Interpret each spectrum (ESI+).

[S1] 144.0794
**>70%** 115.054 [C9H7+ (CH3N lost)]
**30-70%** 116.057 117.056 144.082
**10-30%** 101.950 103.053 [C8H7+ (C2H3N lost)] 118.056 118.940 128.049 [C9H6N+ (CH4 lost)] 129.042 134.057
**<10%** 97.032 102.046 115.075 116.032 133.961 142.065
ID: Ion formula C10H10N+; adduct and structure open. This scan alone may not settle the call. Observed at 6.8 min.

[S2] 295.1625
**>70%** 165.102 [C9H13N2O+]
**30-70%** 95.083 97.074 109.074 137.106 [C8H13N2+] 155.117 [C8H15N2O+]
**10-30%** 129.101 [C6H13N2O+] 150.077 166.106
**<10%** 96.087 98.081 100.074 [C5H10NO+] 103.054 107.085 109.099 110.076 122.083 124.073 128.070 132.045 [C8H6NO+] 137.070 [C7H9N2O+] 138.090 [C8H12NO+] 139.084 147.055 151.081 155.043 156.119 183.113
ID: Likely formula C13H24N2O4 ([M+Na]+, ion C13H24N2NaO4+). Likely class: Carboxylic acids and derivatives. This scan alone may not settle the call. Observed at 6.6 min.
Candidates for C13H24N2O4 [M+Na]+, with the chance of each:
- CC(C)CCCCCC(=O)NC(CC(N)=O)C(=O)O (in silico) (0.09)
- Asn-C9:0, CCCCCCCCC(=O)NC(CC(N)=O)C(=O)O (in silico) (0.04)
- not listed (0.87)

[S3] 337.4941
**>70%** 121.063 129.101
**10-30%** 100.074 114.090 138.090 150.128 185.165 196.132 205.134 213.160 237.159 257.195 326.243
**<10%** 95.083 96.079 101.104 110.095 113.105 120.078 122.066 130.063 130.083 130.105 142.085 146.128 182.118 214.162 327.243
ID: Small ions: 113.105 C6H13N2+. No formula scored well. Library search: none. Observed at 6.4 min.

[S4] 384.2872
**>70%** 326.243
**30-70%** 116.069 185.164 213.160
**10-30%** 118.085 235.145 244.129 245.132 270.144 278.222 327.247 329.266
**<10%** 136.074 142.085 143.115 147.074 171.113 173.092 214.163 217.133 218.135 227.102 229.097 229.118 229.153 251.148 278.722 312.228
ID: Small ions: 147.074 C5H11N2O3+, 118.085 C5H12NO2+, 116.069 C5H10NO2+. No formula scored well. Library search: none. Observed at 5.3 min.

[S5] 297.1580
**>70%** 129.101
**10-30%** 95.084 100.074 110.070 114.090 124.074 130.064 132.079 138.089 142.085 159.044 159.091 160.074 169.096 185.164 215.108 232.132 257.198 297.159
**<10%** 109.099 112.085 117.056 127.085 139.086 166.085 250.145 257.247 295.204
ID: No formula scored well. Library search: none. Observed at 6.2 min.

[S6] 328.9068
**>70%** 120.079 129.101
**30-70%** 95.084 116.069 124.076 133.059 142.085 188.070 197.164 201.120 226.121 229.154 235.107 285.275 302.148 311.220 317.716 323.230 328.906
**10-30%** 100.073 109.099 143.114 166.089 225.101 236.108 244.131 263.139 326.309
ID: Small ions: 116.069 C5H10NO2+. No formula scored well. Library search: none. Observed at 5.3 min.

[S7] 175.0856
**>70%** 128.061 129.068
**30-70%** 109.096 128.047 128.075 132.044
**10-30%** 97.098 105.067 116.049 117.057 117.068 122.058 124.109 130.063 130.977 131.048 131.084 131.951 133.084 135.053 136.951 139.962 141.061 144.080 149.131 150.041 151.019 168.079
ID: Likely formula C10H10N2O ([M+H]+, ion C10H11N2O+). Much of the strong signal is not assigned to this ion. Observed at 6.9 min.

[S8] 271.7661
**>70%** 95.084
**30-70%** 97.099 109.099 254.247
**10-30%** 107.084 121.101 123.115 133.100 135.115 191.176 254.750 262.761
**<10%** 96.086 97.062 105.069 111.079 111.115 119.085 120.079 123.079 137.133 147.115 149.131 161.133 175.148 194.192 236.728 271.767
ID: No formula scored well. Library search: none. Observed at 5.5 min.

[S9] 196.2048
**>70%** 196.205 [C13H26N+ (precursor)]
**10-30%** 96.078 [C6H10N+] 97.087 110.095 [C7H12N+ (C6H14 lost)]
**<10%** 95.083 [C7H11+] 98.093 103.053 105.068 107.047 107.949 108.091 109.026 109.065 111.102 117.934 124.113 124.966 132.078 135.044 135.943 137.071 141.141 147.984 153.953 168.175 [C11H22N+ (C2H4 lost)] 169.180 194.117 194.186
ID: Ion formula probably C13H26N+. Observed at 6.6 min.
Candidates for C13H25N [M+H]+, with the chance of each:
- CCCCCCCCC1=NCCCC1 (in silico) (0.11)
- 5-nonyl-3,4-dihydro-2H-pyrrole, CCCCCCCCCC1=NCCC1 (0.09)
- not listed (0.80)

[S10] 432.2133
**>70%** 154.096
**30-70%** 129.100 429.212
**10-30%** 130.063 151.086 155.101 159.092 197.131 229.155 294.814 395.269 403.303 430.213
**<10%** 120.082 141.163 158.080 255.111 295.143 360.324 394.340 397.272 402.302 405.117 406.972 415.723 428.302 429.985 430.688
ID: Small ions: 141.163 C10H21+. No formula scored well. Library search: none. Observed at 6.7 min.

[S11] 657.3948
**>70%** 360.191
**30-70%** 263.139
**10-30%** 199.144 [C10H19N2O2+] 361.194 459.260 [C24H35N4O5+]
**<10%** 171.150 195.112 197.129 244.128 264.143 657.397 [C34H53N6O7+ (precursor)]
ID: Likely CC(C)C(N)C(=O)NC(C(=O)NC(C(=O)N1CCCC1C(=O)N1CCCC1C(=O)NC(Cc1ccccc1)C(=O)O)C(C)C)C(C)C or a close isomer (C34H52N6O7, [M+H]+). Observed at 5.6 min.
Candidates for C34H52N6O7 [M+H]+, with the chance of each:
- CC(C)C(N)C(=O)NC(C(=O)NC(C(=O)N1CCCC1C(=O)N1CCCC1C(=O)NC(Cc1ccccc1)C(=O)O)C(C)C)C(C)C (0.72)
- not listed (0.28)

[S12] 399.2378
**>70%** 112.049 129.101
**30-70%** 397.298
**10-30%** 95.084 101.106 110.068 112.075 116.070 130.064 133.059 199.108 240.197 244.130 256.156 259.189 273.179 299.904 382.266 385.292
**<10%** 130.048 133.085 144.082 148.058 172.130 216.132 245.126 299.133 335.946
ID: Small ions: 116.070 C5H10NO2+, 101.106 C5H13N2+. No formula scored well. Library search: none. Observed at 6.5 min.

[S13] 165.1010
**>70%** 109.074 [C6H9N2+ (C3H4O lost)] 165.102 [C9H13N2O+ (precursor)]
**30-70%** 115.052 120.080 [C8H10N+ (CH3NO lost)] 121.073 122.083 150.078
**10-30%** 95.057 97.050 97.087 99.954 103.055 [C8H7+ (CH6N2O lost)] 105.068 [C8H9+ (CH4N2O lost)] 108.948 110.056 111.040 112.073 [C6H10NO+ (C3H3N lost)] 118.962 119.036 120.044 [C7H6NO+ (C2H7N lost)] 125.048 130.065 [C9H8N+ (H2O + NH3 lost)] 134.067 137.106 [C8H13N2+ (CO lost)] 138.055 144.081 151.082
**<10%** 96.080 [C6H10N+ (C3H3NO lost)]
ID: Ion formula probably C9H13N2O+. Observed at 6.6 min.

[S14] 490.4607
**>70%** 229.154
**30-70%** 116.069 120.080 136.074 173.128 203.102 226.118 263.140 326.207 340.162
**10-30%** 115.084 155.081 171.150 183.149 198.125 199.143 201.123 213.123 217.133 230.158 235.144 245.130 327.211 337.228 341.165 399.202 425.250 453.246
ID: Small ions: 116.069 C5H10NO2+, 115.084 C5H11N2O+. No formula scored well. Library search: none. Observed at 5.5 min.

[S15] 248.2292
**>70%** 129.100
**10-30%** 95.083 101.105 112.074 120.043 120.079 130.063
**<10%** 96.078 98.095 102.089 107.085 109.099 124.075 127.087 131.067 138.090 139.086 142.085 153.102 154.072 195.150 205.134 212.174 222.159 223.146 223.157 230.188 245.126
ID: Small ions: 101.105 C5H13N2+. No formula scored well. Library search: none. Observed at 6.2 min.

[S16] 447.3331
**>70%** 221.164 [C13H21N2O+] 227.175
**30-70%** 122.095 [C8H12N+] 129.101 [C6H13N2O+] 199.180 [C11H23N2O+] 326.244
**10-30%** 185.165 [C10H21N2O+] 213.159 [C11H21N2O2+] 222.166 228.179 334.247 447.335
**<10%** 95.084 [C7H11+] 102.052 105.068 [C8H9+] 130.066 [C9H8N+] 139.085 [C7H11N2O+] 169.133 [C9H17N2O+] 200.183 214.162 229.156 235.180 257.197 385.290 443.655 444.654 445.323
ID: Ion formula probably C25H43N4O3+. This scan alone may not settle the call. Observed at 6.5 min.
Candidates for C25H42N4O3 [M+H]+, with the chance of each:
- CNC(C(=O)NC(C(=O)N(C)C(C(=O)NCCc1ccccc1)C(C)C)C(C)C)C(C)C (0.28)
- CC(C)C(N)C(=O)N(C)C(C(=O)N(C)C(C(=O)NCCc1ccccc1)C(C)C)C(C)C (in silico) (0.03)
- not listed (0.69)

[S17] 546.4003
**>70%** 326.243
**10-30%** 185.164 [C10H21N2O+] 213.159 [C11H21N2O2+] 327.247
ID: [M+H]+ of C30H51N5O4; a weak lead is CNC(C(=O)NC(C(=O)N(C)C(C(=O)NC(C(=O)NCCc1ccccc1)C(C)C)C(C)C)C(C)C)C(C)C or something close to it. Likely class: Carboxylic acids and derivatives. Observed at 6.9 min.
Candidates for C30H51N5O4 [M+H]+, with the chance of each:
- CNC(C(=O)NC(C(=O)N(C)C(C(=O)NC(C(=O)NCCc1ccccc1)C(C)C)C(C)C)C(C)C)C(C)C (0.53)
- Rhabdopeptide K, CNC(C(=O)NC(C(=O)NC(C(=O)N(C)C(C(=O)NCCc1ccccc1)C(C)C)C(C)C)C(C)C)C(C)C (0.09)
- not listed (0.38)

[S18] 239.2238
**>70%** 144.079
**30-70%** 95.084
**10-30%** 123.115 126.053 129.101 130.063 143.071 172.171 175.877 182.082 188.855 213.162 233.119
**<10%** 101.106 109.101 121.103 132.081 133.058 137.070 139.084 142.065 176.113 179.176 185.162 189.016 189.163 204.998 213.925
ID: Small ions: 101.106 C5H13N2+. No formula scored well. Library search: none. Observed at 6.5 min.

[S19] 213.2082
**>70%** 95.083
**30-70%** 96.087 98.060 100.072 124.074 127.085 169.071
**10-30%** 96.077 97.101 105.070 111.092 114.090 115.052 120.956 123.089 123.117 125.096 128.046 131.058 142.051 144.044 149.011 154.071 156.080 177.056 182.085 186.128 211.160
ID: Small ions: 111.092 C6H11N2+. No formula scored well. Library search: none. Observed at 6.3 min.

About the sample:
Organism: Xenorhabdus
Mass spectrometer: impact
Preparation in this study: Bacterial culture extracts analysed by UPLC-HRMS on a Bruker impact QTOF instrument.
Data set: Xenorhabdus Photorhabdus GoetheUni
